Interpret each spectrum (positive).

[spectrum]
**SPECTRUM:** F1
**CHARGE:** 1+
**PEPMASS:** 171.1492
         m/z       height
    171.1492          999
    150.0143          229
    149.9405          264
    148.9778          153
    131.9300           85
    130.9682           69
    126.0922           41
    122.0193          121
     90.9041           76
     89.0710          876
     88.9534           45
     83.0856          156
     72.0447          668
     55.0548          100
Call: [M+H]+ of C9H18N2O; best candidate, uncertain: 3-Cyclohexyl-1,1-dimethylurea, CN(C)C(=O)NC1CCCCC1. Estimated probability 0.61. Observed at 3.2 min.
Candidates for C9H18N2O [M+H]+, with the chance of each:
- 3-Cyclohexyl-1,1-dimethylurea, CN(C)C(=O)NC1CCCCC1 (0.61)
- something else (0.39)

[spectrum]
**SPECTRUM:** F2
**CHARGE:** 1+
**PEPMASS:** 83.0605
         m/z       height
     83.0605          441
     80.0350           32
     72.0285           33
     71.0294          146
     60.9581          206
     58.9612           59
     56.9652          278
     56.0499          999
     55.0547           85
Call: Neutral losses: HCN to 56.0499. [M+H]+ of C4H6N2; best candidate, uncertain: Fomepizole, Cc1cn[nH]c1. Estimated probability 0.51. Observed at 3.3 min.
Candidates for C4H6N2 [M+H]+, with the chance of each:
- Fomepizole, Cc1cn[nH]c1 (0.51)
- 4-methylimidazole, Cc1cnc[nH]1 (0.07)
- something else (0.42)

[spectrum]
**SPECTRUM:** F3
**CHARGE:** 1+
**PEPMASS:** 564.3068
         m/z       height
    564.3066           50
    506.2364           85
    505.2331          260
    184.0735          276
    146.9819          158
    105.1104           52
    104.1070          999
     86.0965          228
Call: Neutral losses: C3H9N to 505.2331. Tentatively the lipid LPC 20:5 (C28H48NO7P, [M+Na]+). Estimated probability 0.66. Observed at 3.3 min.

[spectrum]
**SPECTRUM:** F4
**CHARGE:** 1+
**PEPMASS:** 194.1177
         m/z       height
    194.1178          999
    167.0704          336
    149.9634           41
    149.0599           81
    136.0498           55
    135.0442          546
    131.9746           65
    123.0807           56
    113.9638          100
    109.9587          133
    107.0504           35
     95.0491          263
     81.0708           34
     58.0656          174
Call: Neutral losses: C2H7N to 149.0599, C3H9N to 135.0442. Fragment formulas: 149.0599 C9H9O2+, 135.0442 C8H7O2+, 123.0807 C8H11O+, 95.0491 C6H7O+, 81.0708 C6H9+, 58.0656 C3H8N+. Likely formula C11H15NO2 ([M+H]+, ion C11H16NO2+). Estimated probability 0.72. Observed at 3.3 min.

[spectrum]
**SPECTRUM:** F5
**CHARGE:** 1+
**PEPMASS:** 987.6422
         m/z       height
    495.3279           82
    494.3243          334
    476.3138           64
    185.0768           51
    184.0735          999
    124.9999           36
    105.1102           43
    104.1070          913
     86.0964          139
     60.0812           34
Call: Peaks explained: 184.0735 C5H15NO4P+, 104.1070 C5H14NO+, 86.0964 C5H12N+. Ion formula probably C48H97N2O14P2+. Class: Glycerophospholipids. Estimated probability 0.88. Observed at 3.3 min.

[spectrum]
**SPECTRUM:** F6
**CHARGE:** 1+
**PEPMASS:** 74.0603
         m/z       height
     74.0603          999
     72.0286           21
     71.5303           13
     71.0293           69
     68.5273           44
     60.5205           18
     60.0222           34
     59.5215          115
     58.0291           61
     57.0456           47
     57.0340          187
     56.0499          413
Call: Neutral losses: NH3 to 57.0340, H2O to 56.0499. Fragment formulas: 58.0291 C2H4NO+, 57.0340 C3H5O+, 56.0499 C3H6N+. Likely formula C3H7NO ([M+H]+, ion C3H8NO+). Estimated probability 0.93. Observed at 3.3 min.
Candidates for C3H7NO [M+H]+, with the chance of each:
- Aminoacetone, CC(=O)CN (0.42)
- Acetone oxime, CC(C)=NO (0.06)
- N-Methylacetamide, CNC(C)=O (0.03)
- 3-Aminopropanal, NCCC=O (0.03)
- something else (0.46)

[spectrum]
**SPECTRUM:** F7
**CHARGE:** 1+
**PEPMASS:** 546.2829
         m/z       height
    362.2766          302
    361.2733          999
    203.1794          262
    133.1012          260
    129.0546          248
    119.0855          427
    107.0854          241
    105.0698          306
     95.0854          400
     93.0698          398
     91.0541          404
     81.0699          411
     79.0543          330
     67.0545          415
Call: Assigned ions: 361.2733 C23H37O3+, 119.0855 C9H11+. Tentatively the lipid LPS 20:4 (C26H44NO9P, [M+H]+). Estimated probability 0.54. Observed at 3.4 min.

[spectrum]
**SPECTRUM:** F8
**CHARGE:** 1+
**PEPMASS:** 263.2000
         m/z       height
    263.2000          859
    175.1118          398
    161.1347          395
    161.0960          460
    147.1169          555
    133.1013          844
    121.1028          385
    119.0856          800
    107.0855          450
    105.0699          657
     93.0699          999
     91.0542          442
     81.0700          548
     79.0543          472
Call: Fragments: 133.1013 C10H13+, 93.0699 C7H9+. Tentatively the lipid FA 17:3;O (C17H28O3, [M+H-H2O]+). Estimated probability 0.69. Observed at 3.4 min.

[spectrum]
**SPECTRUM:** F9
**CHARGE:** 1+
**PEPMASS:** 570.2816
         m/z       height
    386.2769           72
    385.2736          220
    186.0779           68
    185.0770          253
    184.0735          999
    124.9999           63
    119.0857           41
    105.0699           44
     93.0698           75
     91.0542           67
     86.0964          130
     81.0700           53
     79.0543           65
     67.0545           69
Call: Likely the lipid LPS 22:6 (C28H44NO9P, [M+H]+). This scan alone may not settle the call. Estimated probability 0.81. Observed at 3.4 min.

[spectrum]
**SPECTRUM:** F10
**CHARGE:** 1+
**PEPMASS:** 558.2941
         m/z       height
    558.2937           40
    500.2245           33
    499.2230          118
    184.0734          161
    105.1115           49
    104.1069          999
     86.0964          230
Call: Neutral losses: C3H9N to 499.2230. Likely the lipid LPC 18:2 (C26H50NO7P, [M+K]+). This scan alone may not settle the call. Estimated probability 0.73. Observed at 3.4 min.

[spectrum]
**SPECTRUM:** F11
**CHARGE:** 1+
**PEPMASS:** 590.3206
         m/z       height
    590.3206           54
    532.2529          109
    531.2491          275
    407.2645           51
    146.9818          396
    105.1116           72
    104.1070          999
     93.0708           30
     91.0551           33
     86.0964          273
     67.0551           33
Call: Neutral losses: C3H9N to 531.2491. Fragment formulas: 531.2491 C27H41NaO7P+, 146.9818 C2H5NaO4P+, 104.1070 C5H14NO+, 86.0964 C5H12N+. Tentatively the lipid LPC 22:6 (C30H50NO7P, [M+Na]+). Estimated probability 0.69. Observed at 3.4 min.

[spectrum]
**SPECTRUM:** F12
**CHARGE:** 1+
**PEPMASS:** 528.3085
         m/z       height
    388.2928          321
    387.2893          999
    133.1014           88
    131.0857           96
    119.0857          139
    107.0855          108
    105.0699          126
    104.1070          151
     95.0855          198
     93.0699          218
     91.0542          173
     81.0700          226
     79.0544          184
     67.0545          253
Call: Neutral losses: C2H8NO4P to 387.2893. Fragment formulas: 387.2893 C25H39O3+, 93.0699 C7H9+, 81.0700 C6H9+, 67.0545 C5H7+. Tentatively the lipid LPE 22:5 (C27H46NO7P, [M+H]+). Estimated probability 0.69. Observed at 3.5 min.

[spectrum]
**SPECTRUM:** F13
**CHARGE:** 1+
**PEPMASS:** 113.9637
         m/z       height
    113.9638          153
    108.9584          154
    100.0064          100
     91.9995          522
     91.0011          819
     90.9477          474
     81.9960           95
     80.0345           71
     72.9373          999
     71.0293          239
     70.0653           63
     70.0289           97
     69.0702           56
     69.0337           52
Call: No formula scored well. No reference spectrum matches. Observed at 3.5 min.

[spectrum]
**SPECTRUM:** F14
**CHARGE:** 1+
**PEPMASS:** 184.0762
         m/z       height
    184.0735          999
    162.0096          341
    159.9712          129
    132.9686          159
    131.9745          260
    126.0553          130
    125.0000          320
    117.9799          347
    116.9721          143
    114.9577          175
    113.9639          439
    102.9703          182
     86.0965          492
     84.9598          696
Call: Assigned ions: 125.0000 C2H6O4P+, 86.0965 C5H12N+. The ion is C5H15NO4P+. Much of the strong signal is not assigned to this ion. Observed at 3.6 min.

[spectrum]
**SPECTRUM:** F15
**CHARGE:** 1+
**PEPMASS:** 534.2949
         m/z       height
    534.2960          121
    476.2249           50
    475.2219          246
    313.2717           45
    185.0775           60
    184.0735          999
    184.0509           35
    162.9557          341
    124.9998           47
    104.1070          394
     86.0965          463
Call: Neutral losses: C3H9N to 475.2219. Likely the lipid LPC 16:0 or its isomer PC O-16:0 (C24H50NO7P, [M+K]+). This scan alone may not settle the call. Estimated probability 0.71. Observed at 3.6 min.

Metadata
Source: Mus musculus
MS platform: Q-Exactive
Preparation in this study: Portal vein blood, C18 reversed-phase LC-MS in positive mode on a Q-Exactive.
Sample: treatment: intermittent hypoxia (IHH); method: C18 reversed-phase, positive mode, Q-Exactive; latitude and longitude as deposited: 32.84 N, 117.26 W; medium: high-fat diet; time: 6 weeks; material: portal vein blood; genotype: LDLR knockout
Dataset: Mouse Blood Metabolites
